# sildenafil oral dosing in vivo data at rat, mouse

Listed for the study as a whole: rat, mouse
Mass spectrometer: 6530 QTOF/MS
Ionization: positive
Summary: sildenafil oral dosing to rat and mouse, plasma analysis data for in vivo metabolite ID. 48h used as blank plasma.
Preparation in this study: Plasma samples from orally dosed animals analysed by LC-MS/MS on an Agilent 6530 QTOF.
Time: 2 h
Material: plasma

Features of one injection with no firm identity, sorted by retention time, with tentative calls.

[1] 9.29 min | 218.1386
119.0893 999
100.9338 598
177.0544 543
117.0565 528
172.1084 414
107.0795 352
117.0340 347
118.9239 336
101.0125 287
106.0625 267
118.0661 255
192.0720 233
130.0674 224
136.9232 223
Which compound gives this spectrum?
Best ion formula, uncertain: C10H20NO4+. Much of the strong signal is not assigned to this ion.

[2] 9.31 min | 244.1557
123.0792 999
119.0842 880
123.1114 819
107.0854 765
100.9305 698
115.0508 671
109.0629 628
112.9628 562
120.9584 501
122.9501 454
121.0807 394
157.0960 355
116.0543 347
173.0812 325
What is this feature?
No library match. No formula scored well. Fragments with one fitting formula: 173.0812 C8H13O4+, 107.0854 C8H11+.

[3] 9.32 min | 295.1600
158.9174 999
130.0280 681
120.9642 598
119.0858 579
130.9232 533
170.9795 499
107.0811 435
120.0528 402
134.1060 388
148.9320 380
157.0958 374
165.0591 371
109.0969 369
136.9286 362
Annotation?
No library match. No formula scored well.

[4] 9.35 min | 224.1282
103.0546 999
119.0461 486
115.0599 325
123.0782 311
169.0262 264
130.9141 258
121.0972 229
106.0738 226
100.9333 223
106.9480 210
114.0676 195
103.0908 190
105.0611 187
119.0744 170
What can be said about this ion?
Best ion formula, uncertain: C12H18NO3+. Much of the strong signal is not assigned to this ion.

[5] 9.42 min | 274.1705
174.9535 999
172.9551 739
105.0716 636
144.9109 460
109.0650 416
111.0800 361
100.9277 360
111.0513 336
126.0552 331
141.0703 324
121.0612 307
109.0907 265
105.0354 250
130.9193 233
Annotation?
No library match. No formula scored well.

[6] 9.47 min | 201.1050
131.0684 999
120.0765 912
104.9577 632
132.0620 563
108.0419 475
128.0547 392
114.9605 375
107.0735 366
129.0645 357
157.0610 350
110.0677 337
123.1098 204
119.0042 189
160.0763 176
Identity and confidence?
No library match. No formula scored well.

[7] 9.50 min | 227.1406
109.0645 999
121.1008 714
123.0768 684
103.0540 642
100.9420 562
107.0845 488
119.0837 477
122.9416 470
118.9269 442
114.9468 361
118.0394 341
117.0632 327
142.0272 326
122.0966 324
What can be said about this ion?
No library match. No formula scored well. Fragments with one fitting formula: 122.0966 C8H12N+, 109.0645 C7H9O+, 103.0540 C8H7+.

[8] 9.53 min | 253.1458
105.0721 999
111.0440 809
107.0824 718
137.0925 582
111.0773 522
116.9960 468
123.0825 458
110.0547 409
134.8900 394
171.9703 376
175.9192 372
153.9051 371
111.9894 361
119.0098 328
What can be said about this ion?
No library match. No formula scored well.

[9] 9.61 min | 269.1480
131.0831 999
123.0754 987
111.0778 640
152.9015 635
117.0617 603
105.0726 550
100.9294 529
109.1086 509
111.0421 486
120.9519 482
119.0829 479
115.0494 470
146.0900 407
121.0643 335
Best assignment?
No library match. No formula scored well.

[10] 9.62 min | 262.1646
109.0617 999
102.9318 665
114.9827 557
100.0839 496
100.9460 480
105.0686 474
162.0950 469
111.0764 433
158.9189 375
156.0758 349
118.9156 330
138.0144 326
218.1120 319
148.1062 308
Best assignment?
Best ion formula, uncertain: C12H24NO5+. Another ion of the same compound would help confirm this. Much of the strong signal is not assigned to this ion.

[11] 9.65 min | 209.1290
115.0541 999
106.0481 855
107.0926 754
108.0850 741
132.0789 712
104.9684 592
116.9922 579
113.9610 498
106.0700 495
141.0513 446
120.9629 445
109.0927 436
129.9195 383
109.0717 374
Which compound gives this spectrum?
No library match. No formula scored well. Fragments with one fitting formula: 115.0541 C9H7+.

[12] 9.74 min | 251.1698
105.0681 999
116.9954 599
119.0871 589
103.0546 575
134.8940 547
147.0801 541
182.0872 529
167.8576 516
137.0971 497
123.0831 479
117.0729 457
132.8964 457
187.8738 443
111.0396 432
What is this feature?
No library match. No formula scored well.

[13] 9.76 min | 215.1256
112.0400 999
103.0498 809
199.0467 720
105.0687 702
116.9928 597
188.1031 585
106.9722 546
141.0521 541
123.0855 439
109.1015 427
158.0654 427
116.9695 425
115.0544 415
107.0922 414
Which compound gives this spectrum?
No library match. No formula scored well.

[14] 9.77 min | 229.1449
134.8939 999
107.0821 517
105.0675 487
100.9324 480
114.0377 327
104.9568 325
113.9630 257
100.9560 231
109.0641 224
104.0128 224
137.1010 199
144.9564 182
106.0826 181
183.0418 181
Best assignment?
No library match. No formula scored well. Fragments with one fitting formula: 107.0821 C3H11N2O2+.

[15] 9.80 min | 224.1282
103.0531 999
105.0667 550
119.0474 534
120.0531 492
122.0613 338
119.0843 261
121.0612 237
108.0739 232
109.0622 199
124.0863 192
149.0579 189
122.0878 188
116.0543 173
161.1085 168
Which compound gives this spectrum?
Best ion formula, uncertain: C12H18NO3+. Much of the strong signal is not assigned to this ion.

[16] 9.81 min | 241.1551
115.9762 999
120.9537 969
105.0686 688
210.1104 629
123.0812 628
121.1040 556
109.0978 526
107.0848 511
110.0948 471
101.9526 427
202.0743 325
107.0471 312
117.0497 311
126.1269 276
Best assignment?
Best ion formula, uncertain: C12H21N2O3+. A better scan would help confirm this. Much of the strong signal is not assigned to this ion.

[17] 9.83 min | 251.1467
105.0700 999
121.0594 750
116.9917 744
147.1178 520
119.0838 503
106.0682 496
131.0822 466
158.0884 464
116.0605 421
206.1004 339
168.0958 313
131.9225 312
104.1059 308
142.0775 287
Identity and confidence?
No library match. No formula scored well. Fragments with one fitting formula: 105.0700 C8H9+.

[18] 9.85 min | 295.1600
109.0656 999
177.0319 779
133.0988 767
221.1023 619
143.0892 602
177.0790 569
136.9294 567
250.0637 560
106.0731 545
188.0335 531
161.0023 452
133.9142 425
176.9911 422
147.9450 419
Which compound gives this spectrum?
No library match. No formula scored well.

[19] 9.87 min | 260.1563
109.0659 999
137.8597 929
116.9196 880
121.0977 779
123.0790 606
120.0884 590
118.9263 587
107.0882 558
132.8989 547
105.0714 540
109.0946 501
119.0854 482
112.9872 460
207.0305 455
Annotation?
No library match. No formula scored well.

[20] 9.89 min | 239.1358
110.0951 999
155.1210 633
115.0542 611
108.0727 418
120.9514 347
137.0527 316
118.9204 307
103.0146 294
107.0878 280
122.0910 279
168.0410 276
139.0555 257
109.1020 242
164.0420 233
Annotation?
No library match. No formula scored well.

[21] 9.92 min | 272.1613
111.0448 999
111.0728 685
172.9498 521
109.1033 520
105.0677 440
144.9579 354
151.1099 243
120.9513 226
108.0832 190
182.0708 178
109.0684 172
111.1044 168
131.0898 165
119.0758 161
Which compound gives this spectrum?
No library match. No formula scored well.

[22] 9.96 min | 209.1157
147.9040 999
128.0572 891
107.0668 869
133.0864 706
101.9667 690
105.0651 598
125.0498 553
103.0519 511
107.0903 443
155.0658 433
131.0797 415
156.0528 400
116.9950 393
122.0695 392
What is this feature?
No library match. No formula scored well. Fragments with one fitting formula: 133.0864 C6H13O3+.

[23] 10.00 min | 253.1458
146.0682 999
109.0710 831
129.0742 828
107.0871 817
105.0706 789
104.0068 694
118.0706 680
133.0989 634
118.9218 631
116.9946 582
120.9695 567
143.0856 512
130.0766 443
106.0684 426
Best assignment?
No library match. No formula scored well. Losses from the precursor: C6H10O4 to 107.0871.

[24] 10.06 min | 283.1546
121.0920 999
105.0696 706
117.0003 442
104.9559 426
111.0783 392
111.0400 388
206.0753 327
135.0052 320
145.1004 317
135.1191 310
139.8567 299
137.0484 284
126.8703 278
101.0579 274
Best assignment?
Best ion formula, uncertain: C15H23O5+. A better scan would help confirm this. Much of the strong signal is not assigned to this ion.

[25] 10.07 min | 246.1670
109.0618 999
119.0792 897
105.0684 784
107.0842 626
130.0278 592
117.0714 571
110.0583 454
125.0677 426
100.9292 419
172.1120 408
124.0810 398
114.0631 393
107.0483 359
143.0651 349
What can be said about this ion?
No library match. No formula scored well.

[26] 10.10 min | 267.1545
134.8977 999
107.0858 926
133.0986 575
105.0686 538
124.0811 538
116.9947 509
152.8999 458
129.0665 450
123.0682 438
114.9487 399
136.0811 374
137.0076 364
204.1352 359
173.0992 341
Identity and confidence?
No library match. No formula scored well. Fragments with one fitting formula: 107.0858 C8H11+.

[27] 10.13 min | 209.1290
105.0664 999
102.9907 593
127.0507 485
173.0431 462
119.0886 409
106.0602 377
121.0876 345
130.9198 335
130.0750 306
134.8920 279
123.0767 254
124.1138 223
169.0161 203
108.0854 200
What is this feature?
The ion at 105.0664 would be the monomer if this is a proton-bound dimer. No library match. No formula scored well. Fragments with one fitting formula: 127.0507 C5H7N2O2+, 105.0664 C3H9N2O2+.

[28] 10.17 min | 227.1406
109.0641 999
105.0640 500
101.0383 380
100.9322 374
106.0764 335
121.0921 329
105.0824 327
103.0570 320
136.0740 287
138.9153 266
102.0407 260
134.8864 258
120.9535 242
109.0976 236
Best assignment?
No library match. No formula scored well.

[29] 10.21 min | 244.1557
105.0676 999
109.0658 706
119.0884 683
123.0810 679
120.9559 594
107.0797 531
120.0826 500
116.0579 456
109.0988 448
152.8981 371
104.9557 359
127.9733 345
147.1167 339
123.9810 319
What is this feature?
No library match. No formula scored well.
